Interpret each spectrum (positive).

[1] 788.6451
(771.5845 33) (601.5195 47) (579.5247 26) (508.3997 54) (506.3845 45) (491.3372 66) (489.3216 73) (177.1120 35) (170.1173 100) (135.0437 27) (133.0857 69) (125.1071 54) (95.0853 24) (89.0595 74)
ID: Fragments with one fitting formula: 170.1173 C9H16NO2+, 125.1071 C7H13N2+, 95.0853 C7H11+, 89.0595 C4H9O2+. Often a marker: 89.0595 (polyethylene glycol unit); isomers are possible. No confident formula. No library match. The spectrum may be mixed. It comes off at 478 s. CE 35.

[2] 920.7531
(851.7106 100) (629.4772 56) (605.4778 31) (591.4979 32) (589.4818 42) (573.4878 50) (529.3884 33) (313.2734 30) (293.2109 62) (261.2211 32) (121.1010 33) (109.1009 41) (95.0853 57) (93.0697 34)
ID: Best ion formula, uncertain: C55H102NO9+. It comes off at 480 s. CE 35.

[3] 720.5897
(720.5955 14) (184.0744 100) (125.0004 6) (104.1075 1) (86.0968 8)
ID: Ion C40H83NO7P+, likely [M+H]+ of C40H82NO7P; structure open. It comes off at 480 s. CE 35.

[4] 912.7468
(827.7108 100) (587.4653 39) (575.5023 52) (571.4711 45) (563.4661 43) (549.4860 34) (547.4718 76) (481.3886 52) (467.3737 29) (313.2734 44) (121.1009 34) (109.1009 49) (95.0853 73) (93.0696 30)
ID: Fragments with one fitting formula: 109.1009 C8H13+, 95.0853 C7H11+, 93.0696 C7H9+. No confident formula. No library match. It comes off at 481 s. CE 35.

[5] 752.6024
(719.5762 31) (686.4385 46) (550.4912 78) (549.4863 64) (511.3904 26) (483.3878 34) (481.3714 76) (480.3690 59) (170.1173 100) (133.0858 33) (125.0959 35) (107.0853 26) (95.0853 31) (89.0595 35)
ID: Ion formula C44H82NO8+; adduct and structure open. This scan alone may not settle the call. It comes off at 480 s. CE 35.

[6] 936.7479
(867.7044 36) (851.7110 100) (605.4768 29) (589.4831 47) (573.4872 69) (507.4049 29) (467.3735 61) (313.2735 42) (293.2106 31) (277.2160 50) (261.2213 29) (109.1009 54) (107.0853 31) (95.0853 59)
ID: Fragments with one fitting formula: 109.1009 C8H13+, 107.0853 C8H11+, 95.0853 C7H11+. No confident formula. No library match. It comes off at 479 s. CE 35.

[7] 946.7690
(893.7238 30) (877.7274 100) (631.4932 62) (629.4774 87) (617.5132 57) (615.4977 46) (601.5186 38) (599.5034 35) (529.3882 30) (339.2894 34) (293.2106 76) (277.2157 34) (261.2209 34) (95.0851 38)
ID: Best ion formula, uncertain: C57H104NO9+. It comes off at 480 s. CE 35.

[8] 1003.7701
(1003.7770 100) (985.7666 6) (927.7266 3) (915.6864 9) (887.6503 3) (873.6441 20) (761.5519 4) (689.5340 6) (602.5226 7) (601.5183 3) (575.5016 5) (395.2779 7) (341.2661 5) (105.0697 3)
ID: Fragments with one fitting formula: 105.0697 C8H9+. No confident formula. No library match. It comes off at 480 s. CE 35.

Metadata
Species: Homo sapiens
Mass spectrometer: Obitrap ID-X Tribrid
Sample: decomposition stage: Skeletonised; clinical group: deceased body donor; method: reversed-phase C18, positive ESI, lipidomics; material: tibial bone; time: 872 days post-mortem
Study: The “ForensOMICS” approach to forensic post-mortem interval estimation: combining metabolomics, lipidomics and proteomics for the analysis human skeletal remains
